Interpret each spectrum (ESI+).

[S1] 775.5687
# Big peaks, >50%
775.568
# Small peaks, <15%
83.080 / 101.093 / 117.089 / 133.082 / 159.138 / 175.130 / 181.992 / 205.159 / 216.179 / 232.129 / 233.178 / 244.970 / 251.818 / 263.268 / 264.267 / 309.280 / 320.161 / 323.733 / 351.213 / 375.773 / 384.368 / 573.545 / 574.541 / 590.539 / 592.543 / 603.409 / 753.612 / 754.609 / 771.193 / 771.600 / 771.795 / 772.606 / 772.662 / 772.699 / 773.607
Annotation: Ion formula probably C44H80NaO9+. Another ion of the same compound would help confirm this. RT = 7.0 min

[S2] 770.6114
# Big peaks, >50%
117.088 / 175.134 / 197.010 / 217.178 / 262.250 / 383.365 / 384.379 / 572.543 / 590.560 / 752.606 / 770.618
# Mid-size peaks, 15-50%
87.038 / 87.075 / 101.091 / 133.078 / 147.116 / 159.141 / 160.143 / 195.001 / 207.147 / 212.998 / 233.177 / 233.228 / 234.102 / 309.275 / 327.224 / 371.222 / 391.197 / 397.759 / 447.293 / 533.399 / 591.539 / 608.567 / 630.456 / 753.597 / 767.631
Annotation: Tentatively the lipid HexCer 38:1;O4 (C44H85NO10, [M+H-H2O]+). RT = 7.0 min.
Peak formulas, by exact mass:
- 147.116 C11H15+
- 217.178 C12H25O3+
- 262.250 C18H32N+
- 309.275 C20H37O2+
- 383.365 C28H47+
- 384.379 C24H50NO2+
- 447.293 C23H43O8+
- 533.399 C29H57O8+
- 590.560 C42H72N+
- 608.567 C42H74NO+
- 630.456 C34H64NO9+
- 752.606 C44H82NO8+ loss of H2O
- 770.618 C44H84NO9+ (precursor)

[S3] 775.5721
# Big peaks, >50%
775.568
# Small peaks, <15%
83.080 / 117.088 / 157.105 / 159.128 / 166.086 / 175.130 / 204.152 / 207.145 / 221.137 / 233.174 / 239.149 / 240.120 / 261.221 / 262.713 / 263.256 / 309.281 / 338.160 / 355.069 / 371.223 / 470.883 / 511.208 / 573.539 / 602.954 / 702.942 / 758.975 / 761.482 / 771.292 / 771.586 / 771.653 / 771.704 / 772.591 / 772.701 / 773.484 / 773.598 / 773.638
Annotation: Ion formula probably C44H80NaO9+. Another ion of the same compound would help confirm this. RT = 7.0 min

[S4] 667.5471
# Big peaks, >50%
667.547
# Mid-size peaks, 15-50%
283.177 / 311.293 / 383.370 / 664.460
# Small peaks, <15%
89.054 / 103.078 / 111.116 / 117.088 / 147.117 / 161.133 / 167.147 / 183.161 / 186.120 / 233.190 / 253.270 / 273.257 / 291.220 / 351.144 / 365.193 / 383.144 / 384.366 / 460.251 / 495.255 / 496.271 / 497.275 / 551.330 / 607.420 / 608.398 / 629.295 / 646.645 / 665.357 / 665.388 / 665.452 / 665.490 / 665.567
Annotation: Small ions: 147.117 C11H15+, 111.116 C8H15+. RT = 7.0 min

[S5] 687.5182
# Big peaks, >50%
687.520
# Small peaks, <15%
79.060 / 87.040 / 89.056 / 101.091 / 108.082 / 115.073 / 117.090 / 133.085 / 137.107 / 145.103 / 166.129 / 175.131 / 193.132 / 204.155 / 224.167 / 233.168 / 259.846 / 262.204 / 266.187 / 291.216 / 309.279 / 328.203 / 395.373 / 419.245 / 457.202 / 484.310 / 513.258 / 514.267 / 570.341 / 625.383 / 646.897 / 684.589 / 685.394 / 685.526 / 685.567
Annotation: Small ions: 137.107 C8H13N2+, 108.082 C7H10N+. RT = 7.0 min

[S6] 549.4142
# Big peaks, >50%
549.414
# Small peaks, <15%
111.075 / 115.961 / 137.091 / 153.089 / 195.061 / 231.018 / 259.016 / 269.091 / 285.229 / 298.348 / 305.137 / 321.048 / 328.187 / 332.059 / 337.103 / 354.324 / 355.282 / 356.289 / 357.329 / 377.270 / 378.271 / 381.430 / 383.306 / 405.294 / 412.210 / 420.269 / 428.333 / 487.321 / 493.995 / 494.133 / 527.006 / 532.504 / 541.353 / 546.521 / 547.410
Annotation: Ion formula probably C31H58NaO6+. A better scan would help confirm this. RT = 7.1 min

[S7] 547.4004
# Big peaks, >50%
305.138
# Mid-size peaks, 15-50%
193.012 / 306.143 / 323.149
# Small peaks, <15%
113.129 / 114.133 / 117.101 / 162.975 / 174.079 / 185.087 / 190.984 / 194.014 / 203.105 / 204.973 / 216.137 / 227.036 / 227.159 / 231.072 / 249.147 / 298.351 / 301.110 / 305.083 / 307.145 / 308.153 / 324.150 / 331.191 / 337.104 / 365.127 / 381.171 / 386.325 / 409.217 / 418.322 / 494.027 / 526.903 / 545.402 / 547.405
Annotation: Ion C33H55O6+, likely [M+H]+ of C33H54O6; structure open. Likely class: Benzene and substituted derivatives. RT = 7.2 min.
Peak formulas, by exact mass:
- 193.012 C9H5O5+
- 305.138 C17H21O5+
- 323.149 C17H23O6+
Possible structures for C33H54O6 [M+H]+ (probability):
- 0.27 Tris(2-ethylhexyl)trimellitate, CCCCC(CC)COC(=O)c1ccc(C(=O)OCC(CC)CCCC)c(C(=O)OCC(CC)CCCC)c1
- 0.19 trioctyl benzene-1,2,4-tricarboxylate, CCCCCCCCOC(=O)c1ccc(C(=O)OCCCCCCCC)c(C(=O)OCCCCCCCC)c1
- 0.05 tris(6-methylheptyl) benzene-1,2,4-tricarboxylate, CC(C)CCCCCOC(=O)c1ccc(C(=O)OCCCCCC(C)C)c(C(=O)OCCCCCC(C)C)c1
- 0.04 trioctan-2-yl benzene-1,2,4-tricarboxylate, CCCCCCC(C)OC(=O)c1ccc(C(=O)OC(C)CCCCCC)c(C(=O)OC(C)CCCCCC)c1
- 0.45 none of these

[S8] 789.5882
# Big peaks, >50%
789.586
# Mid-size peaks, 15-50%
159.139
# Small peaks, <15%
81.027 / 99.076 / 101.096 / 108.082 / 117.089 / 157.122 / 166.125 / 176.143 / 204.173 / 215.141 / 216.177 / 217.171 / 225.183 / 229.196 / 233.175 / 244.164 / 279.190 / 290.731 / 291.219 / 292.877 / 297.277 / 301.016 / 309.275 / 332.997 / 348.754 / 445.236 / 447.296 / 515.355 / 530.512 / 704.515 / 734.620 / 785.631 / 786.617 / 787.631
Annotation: Small ions: 159.139 C9H19O2+, 108.082 C7H10N+. RT = 7.2 min

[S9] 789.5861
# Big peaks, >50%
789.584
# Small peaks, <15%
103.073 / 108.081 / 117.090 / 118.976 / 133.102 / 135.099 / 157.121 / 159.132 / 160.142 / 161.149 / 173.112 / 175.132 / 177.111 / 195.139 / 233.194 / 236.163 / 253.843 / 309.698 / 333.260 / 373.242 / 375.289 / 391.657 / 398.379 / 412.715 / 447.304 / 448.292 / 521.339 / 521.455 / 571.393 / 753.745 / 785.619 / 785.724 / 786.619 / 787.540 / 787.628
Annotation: Small ions: 160.142 C7H18N3O+, 108.081 C7H10N+. RT = 7.2 min

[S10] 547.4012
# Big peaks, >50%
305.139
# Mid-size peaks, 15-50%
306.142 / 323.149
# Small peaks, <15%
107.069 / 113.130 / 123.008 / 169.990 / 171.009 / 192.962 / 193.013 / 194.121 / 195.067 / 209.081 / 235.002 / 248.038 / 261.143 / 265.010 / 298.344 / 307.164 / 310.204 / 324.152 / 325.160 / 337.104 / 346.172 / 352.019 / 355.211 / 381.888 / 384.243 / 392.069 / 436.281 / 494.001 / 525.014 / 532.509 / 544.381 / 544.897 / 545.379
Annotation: Tentatively Tris(2-ethylhexyl)trimellitate, CCCCC(CC)COC(=O)c1ccc(C(=O)OCC(CC)CCCC)c(C(=O)OCC(CC)CCCC)c1 or a related isomer (C33H54O6, [M+H]+). Likely class: Benzene and substituted derivatives. RT = 7.2 min.
Peak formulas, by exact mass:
- 107.069 C4H11O3+
- 193.013 C9H5O5+
- 305.139 C17H21O5+
- 323.149 C17H23O6+
- 325.160 C17H25O6+
- 355.211 C19H31O6+
Possible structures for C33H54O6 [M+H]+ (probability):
- 0.42 Tris(2-ethylhexyl)trimellitate, CCCCC(CC)COC(=O)c1ccc(C(=O)OCC(CC)CCCC)c(C(=O)OCC(CC)CCCC)c1
- 0.21 trioctyl benzene-1,2,4-tricarboxylate, CCCCCCCCOC(=O)c1ccc(C(=O)OCCCCCCCC)c(C(=O)OCCCCCCCC)c1
- 0.04 trioctan-2-yl benzene-1,2,4-tricarboxylate, CCCCCCC(C)OC(=O)c1ccc(C(=O)OC(C)CCCCCC)c(C(=O)OC(C)CCCCCC)c1
- 0.03 CCCCCC(C)COC(=O)c1ccc(C(=O)OCCC(C)CCCC)c(C(=O)OCCCCC(C)CC)c1
- 0.30 none of these

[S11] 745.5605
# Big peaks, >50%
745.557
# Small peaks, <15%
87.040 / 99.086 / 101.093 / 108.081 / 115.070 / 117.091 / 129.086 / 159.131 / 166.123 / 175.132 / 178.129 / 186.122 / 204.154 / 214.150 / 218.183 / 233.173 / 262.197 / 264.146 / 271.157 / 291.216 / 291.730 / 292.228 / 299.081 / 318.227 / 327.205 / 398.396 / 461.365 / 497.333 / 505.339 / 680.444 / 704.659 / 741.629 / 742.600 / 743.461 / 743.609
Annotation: Small ions: 166.123 C10H16NO+, 108.081 C7H10N+. RT = 7.3 min

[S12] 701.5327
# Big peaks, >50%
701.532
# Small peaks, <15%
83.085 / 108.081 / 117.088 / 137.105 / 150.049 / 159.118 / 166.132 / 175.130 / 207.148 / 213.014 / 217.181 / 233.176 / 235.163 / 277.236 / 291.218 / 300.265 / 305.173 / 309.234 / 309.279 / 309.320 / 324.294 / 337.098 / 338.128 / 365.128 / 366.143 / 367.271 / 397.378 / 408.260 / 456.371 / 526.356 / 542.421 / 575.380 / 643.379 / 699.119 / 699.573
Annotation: Small ions: 108.081 C7H10N+, 83.085 C6H11+. RT = 7.3 min

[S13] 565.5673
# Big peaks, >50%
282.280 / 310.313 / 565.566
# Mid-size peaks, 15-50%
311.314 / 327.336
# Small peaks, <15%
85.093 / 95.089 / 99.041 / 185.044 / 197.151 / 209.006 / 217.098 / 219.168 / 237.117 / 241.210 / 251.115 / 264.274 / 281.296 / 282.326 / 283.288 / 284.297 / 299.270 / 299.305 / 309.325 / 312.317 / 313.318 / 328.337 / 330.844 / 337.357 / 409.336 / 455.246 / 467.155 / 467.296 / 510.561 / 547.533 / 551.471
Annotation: The ion is C36H73N2O2+. RT = 7.3 min.
Peak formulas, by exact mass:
- 197.151 C12H21O2+
- 281.296 C18H37N2+
- 282.280 C18H36NO+
- 299.305 C18H39N2O+
- 309.325 C20H41N2+
- 327.336 C20H43N2O+
- 565.566 C36H73N2O2+ (precursor)

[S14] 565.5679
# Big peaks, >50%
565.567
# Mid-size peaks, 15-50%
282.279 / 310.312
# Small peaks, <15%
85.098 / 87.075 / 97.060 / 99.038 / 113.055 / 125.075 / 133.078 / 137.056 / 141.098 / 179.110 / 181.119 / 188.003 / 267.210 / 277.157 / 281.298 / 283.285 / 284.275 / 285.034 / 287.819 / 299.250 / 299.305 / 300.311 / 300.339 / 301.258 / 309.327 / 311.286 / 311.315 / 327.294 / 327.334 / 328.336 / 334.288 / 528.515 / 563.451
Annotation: Likely N-[2-(hexadecanoylamino)ethyl]octadecanamide, CCCCCCCCCCCCCCCCCC(=O)NCCNC(=O)CCCCCCCCCCCCCCC or a close isomer (C36H72N2O2, [M+H]+). RT = 7.4 min.
Peak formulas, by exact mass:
- 282.279 C18H36NO+
- 299.305 C18H39N2O+
- 309.327 C20H41N2+
- 310.312 C20H40NO+
- 327.334 C20H43N2O+
- 565.567 C36H73N2O2+ (precursor)
Possible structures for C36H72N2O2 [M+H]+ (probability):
- 0.72 N-[2-(hexadecanoylamino)ethyl]octadecanamide, CCCCCCCCCCCCCCCCCC(=O)NCCNC(=O)CCCCCCCCCCCCCCC
- 0.28 none of these

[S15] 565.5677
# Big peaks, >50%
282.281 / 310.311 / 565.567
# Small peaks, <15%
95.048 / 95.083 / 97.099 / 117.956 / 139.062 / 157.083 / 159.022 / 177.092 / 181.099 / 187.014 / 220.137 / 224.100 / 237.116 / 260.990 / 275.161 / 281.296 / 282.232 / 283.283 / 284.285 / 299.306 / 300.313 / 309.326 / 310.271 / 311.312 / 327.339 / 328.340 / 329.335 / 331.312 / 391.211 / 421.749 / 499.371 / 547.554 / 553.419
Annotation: The ion is C36H73N2O2+. RT = 7.4 min

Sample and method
Organism: Homo sapiens
MS platform: maXis
Run details: material: skin; clinical group: healthy
Project: DrugMetabolism
